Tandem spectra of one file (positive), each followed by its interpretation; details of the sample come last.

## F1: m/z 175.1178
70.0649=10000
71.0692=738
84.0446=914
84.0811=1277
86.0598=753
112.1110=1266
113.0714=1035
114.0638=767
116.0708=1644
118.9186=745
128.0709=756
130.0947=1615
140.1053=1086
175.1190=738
Likely Arginine, NC(N)=NCCCC(N)C(=O)O (C6H14N4O2, [M+H]+). Likely class: Carboxylic acids and derivatives. (p = 0.70). Eluted at 15 s.
Peak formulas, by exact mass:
70.0649 = C4H8N+
84.0446 = C4H6NO+ (loss of C2H9N3O)
84.0811 = C5H10N+ (loss of CH5N3O2)
86.0598 = C4H8NO+ (loss of C2H7N3O)
113.0714 = C5H9N2O+ (loss of CH6N2O)
116.0708 = C5H10NO2+ (piece *CCCC(N)C(=O)O)
175.1190 = C6H15N4O2+ precursor
Ranked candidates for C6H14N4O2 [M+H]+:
70% Arginine, NC(N)=NCCCC(N)C(=O)O
30% something else

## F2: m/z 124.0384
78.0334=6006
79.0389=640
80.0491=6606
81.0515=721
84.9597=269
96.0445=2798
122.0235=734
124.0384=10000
Likely nicotinic acid, O=C(O)c1cccnc1 (C6H5NO2, [M+H]+). Likely class: Pyridines and derivatives. (p = 0.89). Eluted at 19 s.
Peak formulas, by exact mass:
78.0334 = C5H4N+ (loss of CH2O2)
80.0491 = C5H6N+ (loss of CO2)
96.0445 = C5H6NO+ (loss of CO)
124.0384 = C6H6NO2+ precursor
Ranked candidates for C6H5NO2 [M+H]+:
89% nicotinic acid, O=C(O)c1cccnc1
11% something else

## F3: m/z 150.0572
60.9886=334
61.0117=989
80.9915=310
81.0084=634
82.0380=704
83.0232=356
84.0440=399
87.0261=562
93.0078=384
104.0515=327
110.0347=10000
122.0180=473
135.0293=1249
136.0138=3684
Ion formula probably C5H12NO2S+. Much of the strong signal is not assigned to this ion. Eluted at 20 s.

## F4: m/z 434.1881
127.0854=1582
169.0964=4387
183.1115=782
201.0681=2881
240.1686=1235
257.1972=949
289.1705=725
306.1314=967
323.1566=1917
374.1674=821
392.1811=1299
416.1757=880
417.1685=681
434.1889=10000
Likely formula C17H31N5O4S2 ([M+H]+, ion C17H32N5O4S2+). This scan alone may not settle the call. (p = 0.81). Eluted at 24 s.
Peak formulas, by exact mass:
127.0854 = C6H11N2O+
169.0964 = C8H13N2O2+
183.1115 = C9H15N2O2+
240.1686 = C12H22N3O2+
416.1757 = C17H30N5O3S2+ (loss of H2O)
434.1889 = C17H32N5O4S2+ precursor

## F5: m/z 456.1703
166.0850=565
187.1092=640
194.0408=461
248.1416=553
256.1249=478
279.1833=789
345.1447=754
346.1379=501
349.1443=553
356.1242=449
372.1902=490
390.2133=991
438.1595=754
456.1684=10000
Likely formula C17H31N5O4S2 ([M+Na]+, ion C17H31N5NaO4S2+). This ion alone may not settle the call. (p = 0.81). Eluted at 26 s.
Peak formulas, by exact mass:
166.0850 = C9H12NO2+
187.1092 = C11H16NaO+
248.1416 = C10H22N3O2S+
279.1833 = C11H27N4O2S+
346.1379 = C16H25N3NaS2+
438.1595 = C17H29N5NaO3S2+ (loss of H2O)
456.1684 = C17H31N5NaO4S2+ precursor

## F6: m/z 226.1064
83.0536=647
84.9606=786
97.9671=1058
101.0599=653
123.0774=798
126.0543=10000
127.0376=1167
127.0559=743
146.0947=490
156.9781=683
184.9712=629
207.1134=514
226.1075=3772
Ion formula probably C11H16NO4+. (p = 0.76). Eluted at 47 s.
Peak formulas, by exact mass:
101.0599 = C5H9O2+
126.0543 = C6H8NO2+
127.0376 = C6H7O3+ (loss of C5H9NO)
146.0947 = C10H12N+ (loss of CH4O4)
226.1075 = C11H16NO4+ precursor

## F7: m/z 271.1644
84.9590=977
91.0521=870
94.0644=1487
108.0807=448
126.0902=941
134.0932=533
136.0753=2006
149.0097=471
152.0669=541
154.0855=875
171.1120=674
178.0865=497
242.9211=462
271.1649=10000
Likely formula C13H22N2O4 ([M+H]+, ion C13H23N2O4+). This scan alone may not settle the call. (p = 0.73). Eluted at 126 s.
Peak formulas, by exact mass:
94.0644 = C6H8N+
108.0807 = C7H10N+
126.0902 = C7H12NO+
136.0753 = C8H10NO+
154.0855 = C8H12NO2+
171.1120 = C8H15N2O2+
271.1649 = C13H23N2O4+ precursor

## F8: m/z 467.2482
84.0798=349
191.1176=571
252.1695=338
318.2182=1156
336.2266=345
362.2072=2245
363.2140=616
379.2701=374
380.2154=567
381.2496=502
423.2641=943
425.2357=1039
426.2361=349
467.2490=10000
Ion formula probably C22H35N4O7+. (p = 0.58). Eluted at 153 s.
Peak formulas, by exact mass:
84.0798 = C5H10N+
191.1176 = C11H15N2O+
252.1695 = C13H22N3O2+
318.2182 = C20H30O3+•
336.2266 = C18H30N3O3+
379.2701 = C20H35N4O3+ (loss of C2O4)
380.2154 = C19H30N3O5+ (loss of C3H5NO2)
425.2357 = C20H33N4O6+ (loss of C2H2O)
467.2490 = C22H35N4O7+ precursor
Ranked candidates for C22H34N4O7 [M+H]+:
23% CC(=O)NC(CCCCN=c1ccn(CCCCC(NC(C)=O)C(=O)O)c(C)c1O)C(=O)O
77% something else

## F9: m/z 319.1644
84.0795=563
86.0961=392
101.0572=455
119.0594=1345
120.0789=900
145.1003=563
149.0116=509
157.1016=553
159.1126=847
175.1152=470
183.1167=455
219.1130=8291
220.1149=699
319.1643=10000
Ion formula probably C17H23N2O4+. This scan alone may not settle the call. Eluted at 155 s.

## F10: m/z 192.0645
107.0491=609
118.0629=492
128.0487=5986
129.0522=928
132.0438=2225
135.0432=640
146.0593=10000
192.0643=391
Likely (2-oxo-2,3-dihydro-1H-indol-3-yl)acetic acid, O=C(O)CC1C(O)=Nc2ccccc21 (C10H9NO3, [M+H]+). Likely class: Indoles and derivatives. (p = 0.88). Eluted at 159 s.
Peak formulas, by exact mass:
107.0491 = C7H7O+ (loss of C3H3NO2)
128.0487 = C9H6N+ (loss of CH2O2 + H2O)
132.0438 = C8H6NO+ (piece *C1C(O)=Nc2ccccc21)
135.0432 = C8H7O2+ (loss of C2H3NO)
146.0593 = C9H8NO+ (loss of CH2O2)
192.0643 = C10H10NO3+ precursor
Ranked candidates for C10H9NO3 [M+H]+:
88% (2-oxo-2,3-dihydro-1H-indol-3-yl)acetic acid, O=C(O)CC1C(O)=Nc2ccccc21
12% something else

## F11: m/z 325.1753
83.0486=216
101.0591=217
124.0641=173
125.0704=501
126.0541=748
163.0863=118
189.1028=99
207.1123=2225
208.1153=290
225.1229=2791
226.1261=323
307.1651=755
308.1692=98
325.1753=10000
Likely formula C16H24N2O5 ([M+H]+, ion C16H25N2O5+). This scan alone may not settle the call. (p = 0.73). Eluted at 165 s.
Peak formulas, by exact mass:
83.0486 = C5H7O+
101.0591 = C5H9O2+
125.0704 = C6H9N2O+
126.0541 = C6H8NO2+
163.0863 = C9H11N2O+
207.1123 = C11H15N2O2+
225.1229 = C11H17N2O3+
307.1651 = C16H23N2O4+ (loss of H2O)
325.1753 = C16H25N2O5+ precursor

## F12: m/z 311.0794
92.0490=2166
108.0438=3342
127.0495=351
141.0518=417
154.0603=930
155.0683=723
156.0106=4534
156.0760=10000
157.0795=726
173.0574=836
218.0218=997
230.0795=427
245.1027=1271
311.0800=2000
Likely Sulfadimethoxine, COc1cc(NS(=O)(=O)c2ccc(N)cc2)nc(OC)n1 (C12H14N4O4S, [M+H]+). Likely class: Benzene and substituted derivatives. (p = 0.79). Eluted at 232 s.
Peak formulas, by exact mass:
92.0490 = C6H6N+ (piece *c1ccc(N)cc1)
108.0438 = C6H6NO+
154.0603 = C6H8N3O2+ (piece *Nc1cc(OC)nc(OC)n1)
156.0106 = C6H6NO2S+ (piece *S(=O)(=O)c1ccc(N)cc1)
156.0760 = C6H10N3O2+ (piece *Nc1cc(OC)nc(OC)n1)
218.0218 = C6H8N3O4S+ (piece *S(=O)(=O)Nc1cc(OC)nc(OC)n1)
245.1027 = C12H13N4O2+ (loss of H2O2S)
311.0800 = C12H15N4O4S+ precursor
Ranked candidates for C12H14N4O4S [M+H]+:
79% Sulfadimethoxine, COc1cc(NS(=O)(=O)c2ccc(N)cc2)nc(OC)n1
9% sulphamoprine, COc1cc(OC)nc(NS(=O)(=O)c2ccc(N)cc2)n1
5% Sulfadoxine, COc1ncnc(NS(=O)(=O)c2ccc(N)cc2)c1OC
7% something else

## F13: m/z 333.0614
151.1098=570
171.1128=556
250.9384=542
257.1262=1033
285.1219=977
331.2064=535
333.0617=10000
Ion formula C12H14N4NaO4S+; adduct and structure open. This ion alone may not settle the call. Eluted at 234 s.

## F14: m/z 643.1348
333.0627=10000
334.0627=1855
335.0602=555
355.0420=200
Ion formula probably C24H28N8NaO8S2+. (p = 0.79). Eluted at 234 s.

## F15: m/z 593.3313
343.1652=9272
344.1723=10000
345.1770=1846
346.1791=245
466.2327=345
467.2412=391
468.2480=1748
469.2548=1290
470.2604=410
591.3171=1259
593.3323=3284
Likely formula C33H44N4O6 ([M+H]+, ion C33H45N4O6+). Likely class: Tetrapyrroles and derivatives. (p = 0.88). Eluted at 248 s.
Peak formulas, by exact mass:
343.1652 = C19H23N2O4+
344.1723 = C22H22N3O+
468.2480 = C26H34N3O5+
593.3323 = C33H45N4O6+ precursor
Ranked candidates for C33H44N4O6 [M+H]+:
12% CCC1=C(C)C(=O)NC1CC1=NC(=Cc2[nH]c(CC3NC(=O)C(CC)C3C)c(C)c2CCC(=O)O)C(CCC(=O)O)=C1C (in silico)
4% CCC=C(C)C(Cc1[nH]c(C=C2N=C(CC3NC(=O)C(C)=C3CC)C(C)=C2CCC(=O)O)c(CCC(=O)O)c1C)NC=O
84% something else

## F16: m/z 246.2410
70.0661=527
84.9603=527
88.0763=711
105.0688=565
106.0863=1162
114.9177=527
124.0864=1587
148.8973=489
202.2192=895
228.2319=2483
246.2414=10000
Ion formula C14H32NO2+; adduct and structure open. This scan alone may not settle the call. Eluted at 272 s.

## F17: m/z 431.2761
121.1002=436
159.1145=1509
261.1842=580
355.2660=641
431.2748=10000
Ion formula probably C24H40NaO5+. (p = 0.51). Eluted at 289 s.
Peak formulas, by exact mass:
121.1002 = C9H13+
261.1842 = C17H25O2+
431.2748 = C24H40NaO5+ precursor

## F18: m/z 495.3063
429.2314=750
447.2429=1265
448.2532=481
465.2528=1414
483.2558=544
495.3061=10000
Ion formula C29H44NaO5+; adduct and structure open. This ion alone may not settle the call. Eluted at 312 s.

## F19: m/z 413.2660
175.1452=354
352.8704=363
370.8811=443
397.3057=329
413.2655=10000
Ion formula probably C24H38NaO4+. This scan alone may not settle the call. Eluted at 340 s.

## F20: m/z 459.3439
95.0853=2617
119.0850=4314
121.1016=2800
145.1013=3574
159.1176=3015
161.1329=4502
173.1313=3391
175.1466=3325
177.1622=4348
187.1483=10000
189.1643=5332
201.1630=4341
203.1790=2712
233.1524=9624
Likely formula C29H46O4 ([M+H]+, ion C29H47O4+). Likely class: Prenol lipids. (p = 0.96). Eluted at 362 s.
Peak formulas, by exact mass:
95.0853 = C7H11+
119.0850 = C9H11+
145.1013 = C11H13+
173.1313 = C13H17+
175.1466 = C13H19+
177.1622 = C13H21+
201.1630 = C15H21+
203.1790 = C15H23+
233.1524 = C15H21O2+

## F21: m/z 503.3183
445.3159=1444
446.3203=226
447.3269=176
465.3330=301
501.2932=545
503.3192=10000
Ion formula probably C24H48NaO9+. (p = 0.59). Eluted at 396 s.
Peak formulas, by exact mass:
445.3159 = C24H45O7+ (loss of H3NaO2)
503.3192 = C24H48NaO9+ precursor
Ranked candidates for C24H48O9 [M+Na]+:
43% CCCCCCCCCCOCCOCCOCCOCCOCCOCCOCC(=O)O
57% something else

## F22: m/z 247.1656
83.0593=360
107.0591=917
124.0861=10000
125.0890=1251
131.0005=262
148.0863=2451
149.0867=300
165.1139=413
Ion formula probably C12H19N6+. (p = 0.74). Eluted at 527 s.
Peak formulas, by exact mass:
107.0591 = C6H7N2+
124.0861 = C6H10N3+
148.0863 = C8H10N3+ (loss of C4H9N3)

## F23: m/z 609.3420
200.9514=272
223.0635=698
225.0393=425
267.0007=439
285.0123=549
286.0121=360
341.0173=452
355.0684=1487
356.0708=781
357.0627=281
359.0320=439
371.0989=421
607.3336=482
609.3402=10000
Likely siloxane background ion. (p = 0.95). Eluted at 541 s.

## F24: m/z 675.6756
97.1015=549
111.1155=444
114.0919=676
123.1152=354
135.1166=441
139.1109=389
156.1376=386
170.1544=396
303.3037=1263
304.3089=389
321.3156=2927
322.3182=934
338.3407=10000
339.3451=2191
Ion formula C44H87N2O2+; adduct and structure open. This scan alone may not settle the call. (p = 0.97). Eluted at 553 s.
Peak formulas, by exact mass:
97.1015 = C7H13+
111.1155 = C8H15+
135.1166 = C10H15+
303.3037 = C22H39+
338.3407 = C22H44NO+

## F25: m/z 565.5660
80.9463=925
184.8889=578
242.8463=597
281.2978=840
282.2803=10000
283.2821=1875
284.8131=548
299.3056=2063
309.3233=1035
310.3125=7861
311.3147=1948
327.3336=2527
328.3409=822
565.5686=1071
Ion formula probably C36H73N2O2+. This spectrum alone may not be enough to confirm it. Eluted at 582 s.

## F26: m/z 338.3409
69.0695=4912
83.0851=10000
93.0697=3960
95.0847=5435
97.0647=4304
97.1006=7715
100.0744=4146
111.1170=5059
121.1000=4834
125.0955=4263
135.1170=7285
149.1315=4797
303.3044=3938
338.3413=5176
Likely formula C22H43NO ([M+H]+, ion C22H44NO+). Likely class: Fatty Acyls. (p = 0.96). Eluted at 583 s.
Peak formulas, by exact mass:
69.0695 = C5H9+
83.0851 = C6H11+
93.0697 = C7H9+
95.0847 = C7H11+
97.0647 = C6H9O+
97.1006 = C7H13+
100.0744 = C5H10NO+
111.1170 = C8H15+
121.1000 = C9H13+
125.0955 = C8H13O+
135.1170 = C10H15+
149.1315 = C11H17+
303.3044 = C22H39+ (loss of H2O + NH3)
338.3413 = C22H44NO+ precursor

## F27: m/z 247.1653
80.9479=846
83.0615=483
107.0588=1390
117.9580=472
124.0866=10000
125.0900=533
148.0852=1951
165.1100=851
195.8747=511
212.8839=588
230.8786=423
Ion formula probably C12H19N6+. This scan alone may not settle the call. (p = 0.82). Eluted at 621 s.
Peak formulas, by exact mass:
124.0866 = C6H10N3+

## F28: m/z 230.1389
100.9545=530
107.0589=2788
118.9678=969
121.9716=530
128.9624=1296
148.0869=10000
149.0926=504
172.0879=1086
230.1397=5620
Ion formula probably C12H16N5+. This ion alone may not settle the call. (p = 0.63). Eluted at 639 s.
Peak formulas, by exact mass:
107.0589 = C6H7N2+
148.0869 = C8H10N3+ (loss of C4H6N2)
230.1397 = C12H16N5+ precursor

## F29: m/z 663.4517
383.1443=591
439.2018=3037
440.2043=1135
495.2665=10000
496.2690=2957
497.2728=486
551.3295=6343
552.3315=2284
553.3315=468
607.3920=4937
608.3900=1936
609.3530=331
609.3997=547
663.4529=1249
Ion formula C42H64O4P+; adduct and structure open. This scan alone may not settle the call. Eluted at 673 s.

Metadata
Sample origin: Mus musculus
Mass spectrometer: maXis
Run details: material: cecal contents; genotype: TH-Cre; time: day 10 final; treatment: control virus (no DREADD) with C21
